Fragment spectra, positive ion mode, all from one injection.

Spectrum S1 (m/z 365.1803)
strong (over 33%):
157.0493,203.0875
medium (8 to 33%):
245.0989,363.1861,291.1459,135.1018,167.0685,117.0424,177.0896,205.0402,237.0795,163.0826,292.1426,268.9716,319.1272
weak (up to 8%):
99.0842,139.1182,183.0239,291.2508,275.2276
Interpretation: Ion formula C16H29O9+; adduct and structure open. This scan alone may not settle the call. Retention time: 4.0 min.

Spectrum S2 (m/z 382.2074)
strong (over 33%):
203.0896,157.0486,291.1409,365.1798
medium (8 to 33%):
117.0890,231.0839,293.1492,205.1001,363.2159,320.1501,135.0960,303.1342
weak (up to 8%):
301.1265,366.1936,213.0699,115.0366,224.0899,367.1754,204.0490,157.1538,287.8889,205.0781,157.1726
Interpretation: Ion formula C16H32NO9+; adduct and structure open. This scan alone may not settle the call. Retention time: 4.0 min.

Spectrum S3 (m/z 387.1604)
strong (over 33%):
387.1622 [C16H28NaO9+ precursor]
medium (8 to 33%):
299.1084 [C12H20NaO7+ (C4H8O2 lost)]
weak (up to 8%):
313.1276,225.0697,284.2637,348.3615,153.0856,184.0601,271.0781 [C10H16NaO7+],343.1709 [C15H28NaO7+ (CO2 lost)],300.1095,385.1817,369.1494 [C16H26NaO8+ (H2O lost)],157.0823 [C6H14NaO3+],313.2055,253.1663 [C11H25O6+],314.1286,199.1012,310.2359,311.0142,360.1439,207.1360 [C11H20NaO2+],366.0099,359.1354,236.9302
Interpretation: C16H28NaO9+; most likely C16H28O9 as [M+Na]+. No structure assigned. Class: Carboxylic acids and derivatives. This scan alone may not settle the call. Retention time: 4.0 min.
Chance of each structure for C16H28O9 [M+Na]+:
- CCOCCOCCOC(=O)CC(O)(CC(=O)OCC)C(=O)OCC (in silico): 0.12
- not listed: 0.88

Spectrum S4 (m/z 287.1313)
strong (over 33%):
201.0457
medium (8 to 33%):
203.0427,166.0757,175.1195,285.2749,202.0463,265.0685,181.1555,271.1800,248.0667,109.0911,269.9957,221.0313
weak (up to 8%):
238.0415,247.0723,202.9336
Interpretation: Ion formula C17H20ClN2+; adduct and structure open. This scan alone may not settle the call. Some main peaks are unassigned, so the spectrum may be mixed. Retention time: 4.1 min.

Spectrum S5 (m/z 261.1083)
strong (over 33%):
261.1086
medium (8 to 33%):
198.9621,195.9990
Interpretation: Tentative composition C13H18NaO4+. This scan alone may not settle the call. Retention time: 4.1 min.

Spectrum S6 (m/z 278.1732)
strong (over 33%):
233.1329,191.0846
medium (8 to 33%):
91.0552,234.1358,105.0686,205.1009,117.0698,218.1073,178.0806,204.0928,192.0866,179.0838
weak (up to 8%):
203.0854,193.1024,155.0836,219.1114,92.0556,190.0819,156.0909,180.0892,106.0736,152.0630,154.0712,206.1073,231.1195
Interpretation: Low-mass fragments fit 117.0698 C9H9+. Retention time: 4.2 min.

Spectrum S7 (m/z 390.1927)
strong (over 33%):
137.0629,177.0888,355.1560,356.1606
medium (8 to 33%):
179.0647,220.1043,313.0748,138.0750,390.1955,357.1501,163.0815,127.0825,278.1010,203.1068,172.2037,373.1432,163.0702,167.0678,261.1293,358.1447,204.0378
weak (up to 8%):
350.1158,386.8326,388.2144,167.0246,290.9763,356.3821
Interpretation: C21H28NO6+; most likely C21H24O6 as [M+NH4]+. No structure assigned. Some main peaks are unassigned, so the spectrum may be mixed. Retention time: 4.2 min.

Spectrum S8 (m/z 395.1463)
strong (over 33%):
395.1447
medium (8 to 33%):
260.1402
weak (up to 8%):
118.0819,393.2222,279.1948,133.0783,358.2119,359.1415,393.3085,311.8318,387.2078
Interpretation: Ion formula C21H24NaO6+; adduct and structure open. Another ion of the same compound would help confirm this. Retention time: 4.2 min.

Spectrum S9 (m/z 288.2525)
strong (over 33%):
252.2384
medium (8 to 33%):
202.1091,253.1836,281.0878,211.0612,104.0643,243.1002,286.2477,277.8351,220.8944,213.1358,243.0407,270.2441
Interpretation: Tentative composition C16H34NO3+. Some main peaks are unassigned, so the spectrum may be mixed. Retention time: 4.4 min.

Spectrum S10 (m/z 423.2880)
strong (over 33%):
240.2323 [C15H30NO+],423.2902 [C20H43N2O5S+ precursor]
medium (8 to 33%):
241.2328
weak (up to 8%):
239.1505,220.0249,242.2398,183.0831,313.2119,192.9864,421.6746,125.0352,175.0970,213.0744,307.1601,193.1259,209.1130,321.0151
Interpretation: Likely CCCCCCCCCCCC(=O)NCCC[N+](C)(C)CC(O)CS(=O)(=O)[O-] or a close isomer (C20H42N2O5S, [M+H]+). Class: Fatty Acyls. Retention time: 4.7 min.
Chance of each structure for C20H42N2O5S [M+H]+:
- CCCCCCCCCCCC(=O)NCCC[N+](C)(C)CC(O)CS(=O)(=O)[O-]: 0.79
- not listed: 0.21

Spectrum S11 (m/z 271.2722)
strong (over 33%):
271.2729 [C16H35N2O+ precursor],240.2316 [C15H30NO+ (CH5N lost)]
medium (8 to 33%):
254.2405,183.1788,109.1050
weak (up to 8%):
241.2316,182.1293,247.8645,255.2509,135.1227,265.0894,255.1616,211.0511
Interpretation: Tentatively putrescine-C12:0, CCCCCCCCCCCC(=O)NCCCCN or a related isomer (C16H34N2O, [M+H]+). This scan alone may not settle the call. Retention time: 4.7 min.

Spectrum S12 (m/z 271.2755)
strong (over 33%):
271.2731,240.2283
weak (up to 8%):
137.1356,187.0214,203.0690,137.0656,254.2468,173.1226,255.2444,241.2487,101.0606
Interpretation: Tentative composition C16H35N2O+. This scan alone may not settle the call. Retention time: 4.7 min.

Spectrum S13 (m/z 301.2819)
strong (over 33%):
240.2313 [C15H30NO+ (C2H7NO lost)],301.2841 [C17H37N2O2+ precursor]
medium (8 to 33%):
241.2361
Interpretation: Tentatively lauramidopropyl dimethylamine oxide, CCCCCCCCCCCC(=O)NCCC[N+](C)(C)[O-] or a related isomer (C17H36N2O2, [M+H]+). Class: Fatty Acyls. Retention time: 4.8 min.
Chance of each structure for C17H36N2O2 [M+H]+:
- lauramidopropyl dimethylamine oxide, CCCCCCCCCCCC(=O)NCCC[N+](C)(C)[O-]: 0.61
- not listed: 0.39

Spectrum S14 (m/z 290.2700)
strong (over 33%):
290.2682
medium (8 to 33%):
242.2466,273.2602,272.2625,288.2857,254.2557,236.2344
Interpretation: Tentative composition C16H36NO3+. Retention time: 4.8 min.

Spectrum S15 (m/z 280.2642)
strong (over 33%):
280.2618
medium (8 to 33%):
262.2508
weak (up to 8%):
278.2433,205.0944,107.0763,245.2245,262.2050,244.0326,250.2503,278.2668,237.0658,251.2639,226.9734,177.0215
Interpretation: Tentative composition C18H34NO+. Retention time: 4.9 min.

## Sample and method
Species: Homo sapiens
Acquired on: maXis
Preparation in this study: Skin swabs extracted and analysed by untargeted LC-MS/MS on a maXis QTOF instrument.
Material: skin swab
Clinical group: psoriasis
Study: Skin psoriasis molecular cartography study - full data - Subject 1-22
Keywords: Skin, Psoriasis
